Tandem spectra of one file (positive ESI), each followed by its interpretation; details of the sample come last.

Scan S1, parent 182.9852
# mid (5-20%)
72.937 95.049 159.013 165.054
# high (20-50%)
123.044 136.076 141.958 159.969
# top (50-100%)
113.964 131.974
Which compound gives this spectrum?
Reads as iron adduct ion (FeC5H7N2O2+). tR 0.4 min.

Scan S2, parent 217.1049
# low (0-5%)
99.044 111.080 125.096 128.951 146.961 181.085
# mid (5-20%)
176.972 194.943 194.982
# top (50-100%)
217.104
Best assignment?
Neutral losses: 2 H2O to 181.085. Low-mass fragments fit 111.080 C7H11O+. Formula: undetermined. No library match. tR 0.8 min.

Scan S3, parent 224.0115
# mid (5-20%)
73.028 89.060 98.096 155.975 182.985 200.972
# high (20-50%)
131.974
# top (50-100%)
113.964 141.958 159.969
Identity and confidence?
Reads as iron adduct ion (FeC7H10N3O2+). tR 0.7 min.

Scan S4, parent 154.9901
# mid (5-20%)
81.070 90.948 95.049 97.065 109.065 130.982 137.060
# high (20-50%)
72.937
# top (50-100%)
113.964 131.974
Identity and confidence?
Reads as iron adduct ion (FeC4H7N2O+). tR 0.6 min.

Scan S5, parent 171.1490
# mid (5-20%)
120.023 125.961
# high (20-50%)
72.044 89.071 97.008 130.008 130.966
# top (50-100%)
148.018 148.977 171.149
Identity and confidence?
Ion formula probably C9H19N2O+. A better scan would help confirm this. Much of the strong signal is not assigned to this ion. tR 0.9 min.

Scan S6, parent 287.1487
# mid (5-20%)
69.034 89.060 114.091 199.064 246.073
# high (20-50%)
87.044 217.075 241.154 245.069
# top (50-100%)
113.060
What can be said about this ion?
Tentatively C=C(C)C(=O)OCCOCCOCCOC(=O)C(=C)C (C14H22O6, [M+H]+). tR 0.8 min.
Possible structures for C14H22O6 [M+H]+ (probability): C=C(C)C(=O)OCCOCCOCCOC(=O)C(=C)C 52%; CC=CC(=O)OCCOCCOCCOC(=O)C=CC 3%; not listed 45%

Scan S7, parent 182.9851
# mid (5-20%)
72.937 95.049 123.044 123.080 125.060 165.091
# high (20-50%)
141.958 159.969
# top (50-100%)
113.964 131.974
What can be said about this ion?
Reads as iron adduct ion (FeC5H7N2O2+). A better scan would help confirm this. tR 0.9 min.

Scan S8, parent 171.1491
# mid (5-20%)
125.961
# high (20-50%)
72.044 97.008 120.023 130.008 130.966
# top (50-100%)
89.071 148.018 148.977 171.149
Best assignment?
Composition C9H19N2O+; not identified further. A better scan would help confirm this. Much of the strong signal is not assigned to this ion. tR 0.7 min.

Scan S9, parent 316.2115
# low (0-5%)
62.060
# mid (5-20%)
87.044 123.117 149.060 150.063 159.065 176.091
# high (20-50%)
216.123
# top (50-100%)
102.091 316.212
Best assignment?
Likely formula C16H29NO5 ([M+H]+, ion C16H30NO5+). tR 0.7 min.
Possible structures for C16H29NO5 [M+H]+ (probability): COC(=O)CCC(=O)OCCN1C(C)(C)CC(O)CC1(C)C 18%; not listed 82%

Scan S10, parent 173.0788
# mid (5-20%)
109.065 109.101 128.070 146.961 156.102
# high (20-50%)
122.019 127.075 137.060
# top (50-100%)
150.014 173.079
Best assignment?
Ion formula probably C6H14NaO4+. Possibly formed in the source. Much of the strong signal is not assigned to this ion. tR 0.5 min.

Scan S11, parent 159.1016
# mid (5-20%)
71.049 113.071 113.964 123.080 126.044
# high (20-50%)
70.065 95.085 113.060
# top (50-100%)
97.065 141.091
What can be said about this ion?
Neutral losses: H2O to 141.091, 2 H2O to 123.080, C2H6O to 113.060, CH2O2 + H2O to 95.085. Low-mass fragments fit 141.091 C8H13O2+, 113.071 C5H9N2O+, 113.060 C6H9O2+, 97.065 C6H9O+, 95.085 C7H11+, 71.049 C4H7O+. Formula: undetermined. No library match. tR 0.5 min.

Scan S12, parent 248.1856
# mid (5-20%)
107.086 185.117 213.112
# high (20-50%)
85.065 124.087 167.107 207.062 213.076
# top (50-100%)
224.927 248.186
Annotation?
Ion formula probably C12H26NO4+. Much of the strong signal is not assigned to this ion. tR 0.8 min.

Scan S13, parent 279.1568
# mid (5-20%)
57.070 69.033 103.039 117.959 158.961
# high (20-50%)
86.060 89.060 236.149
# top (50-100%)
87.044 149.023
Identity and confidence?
Low-mass fragments fit 103.039 C4H7O3+, 89.060 C4H9O2+, 87.044 C4H7O2+, 86.060 C4H8NO+, 69.033 C4H5O+, 57.070 C4H9+. Formula: undetermined. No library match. tR 0.7 min.

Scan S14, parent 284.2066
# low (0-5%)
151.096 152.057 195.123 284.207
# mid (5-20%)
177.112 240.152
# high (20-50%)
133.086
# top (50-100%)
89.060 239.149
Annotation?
Neutral losses: C2H7N to 239.149. Tentatively 3,6,9,12,15-Pentaoxaheptadecan-1-ol, CCOCCOCCOCCOCCOCCO (C12H26O6, [M+NH4]+). tR 0.5 min.
Possible structures for C12H26O6 [M+NH4]+ (probability): 3,6,9,12,15-Pentaoxaheptadecan-1-ol, CCOCCOCCOCCOCCOCCO 55%; not listed 45%

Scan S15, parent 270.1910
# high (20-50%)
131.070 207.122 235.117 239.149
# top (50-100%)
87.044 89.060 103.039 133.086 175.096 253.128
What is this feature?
Neutral losses: CH5N to 239.149. Tentatively 2,5,8,11,14-Pentaoxahexadecan-16-ol, COCCOCCOCCOCCOCCO (C11H24O6, [M+NH4]+). Another ion of the same compound would help confirm this. tR 0.6 min.

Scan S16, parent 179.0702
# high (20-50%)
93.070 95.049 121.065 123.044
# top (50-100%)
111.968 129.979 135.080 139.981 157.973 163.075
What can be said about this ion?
Neutral losses: CO2 to 135.080, C3H2O3 to 93.070. Likely formula C10H10O3 ([M+H]+, ion C10H11O3+). Much of the strong signal is not assigned to this ion. tR 0.9 min.

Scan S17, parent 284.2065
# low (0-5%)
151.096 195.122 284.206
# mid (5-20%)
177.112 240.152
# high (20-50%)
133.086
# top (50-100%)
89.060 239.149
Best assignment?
Neutral losses: C2H7N to 239.149. Tentatively 3,6,9,12,15-Pentaoxaheptadecan-1-ol, CCOCCOCCOCCOCCOCCO (C12H26O6, [M+NH4]+). tR 0.8 min.
Possible structures for C12H26O6 [M+NH4]+ (probability): 3,6,9,12,15-Pentaoxaheptadecan-1-ol, CCOCCOCCOCCOCCOCCO 55%; not listed 45%

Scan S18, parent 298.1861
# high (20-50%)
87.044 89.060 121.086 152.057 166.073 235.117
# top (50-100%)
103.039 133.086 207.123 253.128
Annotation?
Neutral losses: C2H7N to 253.128, C3H9NO2 to 207.123. Likely formula C12H24O7 ([M+NH4]+, ion C12H28NO7+). A better scan would help confirm this. tR 0.4 min.
Possible structures for C12H24O7 [M+NH4]+ (probability): CCOC(=O)COCCOCCOCCOCCO 43%; not listed 57%

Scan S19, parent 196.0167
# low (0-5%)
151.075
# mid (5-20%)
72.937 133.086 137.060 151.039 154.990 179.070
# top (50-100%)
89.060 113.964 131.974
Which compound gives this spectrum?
Reads as iron adduct ion (FeC6H10N3O+). tR 0.9 min.

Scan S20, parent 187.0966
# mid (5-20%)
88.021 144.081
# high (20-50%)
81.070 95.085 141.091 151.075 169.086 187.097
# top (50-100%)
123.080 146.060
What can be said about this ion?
Neutral losses: H2O to 169.086, 2 H2O to 151.075, CH2O2 to 141.091, CH2O2 + H2O to 123.080. Likely formula C9H14O4 ([M+H]+, ion C9H15O4+). tR 0.9 min.

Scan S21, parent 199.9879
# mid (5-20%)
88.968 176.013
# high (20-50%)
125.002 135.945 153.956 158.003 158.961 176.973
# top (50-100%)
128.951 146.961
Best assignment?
Reads as iron adduct ion (FeC5H8N2O3+). tR 0.8 min.

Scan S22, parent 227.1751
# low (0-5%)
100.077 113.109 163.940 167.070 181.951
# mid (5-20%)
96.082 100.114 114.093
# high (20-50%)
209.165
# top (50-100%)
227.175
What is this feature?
Neutral losses: H2O to 209.165. Ion formula probably C12H23N2O2+. A better scan would help confirm this. tR 0.7 min.

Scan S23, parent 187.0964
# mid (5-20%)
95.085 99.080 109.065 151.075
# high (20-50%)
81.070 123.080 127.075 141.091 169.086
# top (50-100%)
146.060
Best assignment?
Neutral losses: H2O to 169.086, CH2O2 to 141.091, C2H4O2 to 127.075, CH2O2 + H2O to 123.080. Likely formula C9H14O4 ([M+H]+, ion C9H15O4+). tR 0.7 min.

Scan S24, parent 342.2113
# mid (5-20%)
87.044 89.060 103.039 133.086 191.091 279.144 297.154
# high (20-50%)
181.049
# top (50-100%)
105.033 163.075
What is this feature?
Likely formula C14H28O8 ([M+NH4]+, ion C14H32NO8+). A better scan would help confirm this. tR 0.7 min.

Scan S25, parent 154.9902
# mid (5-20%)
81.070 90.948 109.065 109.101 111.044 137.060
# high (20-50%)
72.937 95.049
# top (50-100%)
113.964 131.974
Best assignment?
Reads as iron adduct ion (FeC4H7N2O+). tR 0.4 min.

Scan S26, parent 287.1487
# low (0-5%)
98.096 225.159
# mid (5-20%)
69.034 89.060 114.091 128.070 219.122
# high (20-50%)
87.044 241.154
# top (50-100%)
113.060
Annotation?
Likely formula C14H22O6 ([M+H]+, ion C14H23O6+). A better scan would help confirm this. tR 0.6 min.
Possible structures for C14H22O6 [M+H]+ (probability): C=C(C)C(=O)OCCOCCOCCOC(=O)C(=C)C 32%; not listed 68%

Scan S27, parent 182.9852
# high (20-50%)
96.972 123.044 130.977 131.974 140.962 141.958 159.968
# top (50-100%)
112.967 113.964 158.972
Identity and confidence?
Likely inorganic or metal-containing ion. tR 0.2 min.

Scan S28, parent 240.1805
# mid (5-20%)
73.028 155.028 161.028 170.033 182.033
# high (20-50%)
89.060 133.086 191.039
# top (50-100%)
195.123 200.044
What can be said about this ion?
Neutral losses: C2H7N to 195.123. Composition C10H26NO5+; not identified further. A better scan would help confirm this. Much of the strong signal is not assigned to this ion. tR 0.3 min.

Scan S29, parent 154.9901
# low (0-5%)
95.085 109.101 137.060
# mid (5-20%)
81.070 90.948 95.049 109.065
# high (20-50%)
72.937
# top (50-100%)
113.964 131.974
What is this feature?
Likely inorganic or metal-containing ion. tR 0.8 min.

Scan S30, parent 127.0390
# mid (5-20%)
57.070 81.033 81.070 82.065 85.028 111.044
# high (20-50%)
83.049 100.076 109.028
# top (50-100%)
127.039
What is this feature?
Neutral losses: H2O to 109.028, C2H2O to 85.028, CO2 to 83.049, CH2O2 to 81.033. Composition C6H7O3+; not identified further. tR 0.4 min.

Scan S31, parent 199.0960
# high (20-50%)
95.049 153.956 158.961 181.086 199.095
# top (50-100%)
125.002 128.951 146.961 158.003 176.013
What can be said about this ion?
Neutral losses: H2O to 181.086. Likely formula C10H14O4 ([M+H]+, ion C10H15O4+). Much of the strong signal is not assigned to this ion. tR 0.6 min.

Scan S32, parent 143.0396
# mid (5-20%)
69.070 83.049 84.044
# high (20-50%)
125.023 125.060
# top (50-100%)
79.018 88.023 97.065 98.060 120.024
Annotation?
Low-mass fragments fit 98.060 C5H8NO+, 97.065 C6H9O+, 84.044 C4H6NO+, 83.049 C5H7O+, 69.070 C5H9+. Formula: undetermined. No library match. tR 0.4 min.

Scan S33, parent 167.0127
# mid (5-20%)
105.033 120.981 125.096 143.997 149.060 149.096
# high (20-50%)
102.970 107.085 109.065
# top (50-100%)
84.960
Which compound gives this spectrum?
Likely inorganic or metal-containing ion. A better scan would help confirm this. tR 0.7 min.

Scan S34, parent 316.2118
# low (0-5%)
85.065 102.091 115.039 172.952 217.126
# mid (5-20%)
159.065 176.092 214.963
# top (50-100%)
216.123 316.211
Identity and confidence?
Tentatively COC(=O)CCC(=O)OCCN1C(C)(C)CC(O)CC1(C)C (C16H29NO5, [M+H]+). tR 0.3 min.
Possible structures for C16H29NO5 [M+H]+ (probability): COC(=O)CCC(=O)OCCN1C(C)(C)CC(O)CC1(C)C 63%; C=C(CC(=O)OC)OOCCN1C(C)(C)CC(O)CC1(C)C 6%; COC(=O)CCC(=O)OCCN1C(C)(C)CCC(O)C1(C)C 3%; not listed 28%

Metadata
Source given for the study: built environment
Mass spectrometer: Q Exactive
Setting: research building
Material: cloth surface swab
Surface location: floor_office
Extract: 50% ethanol
Method: C18 positive ESI Q Exactive Plus
Data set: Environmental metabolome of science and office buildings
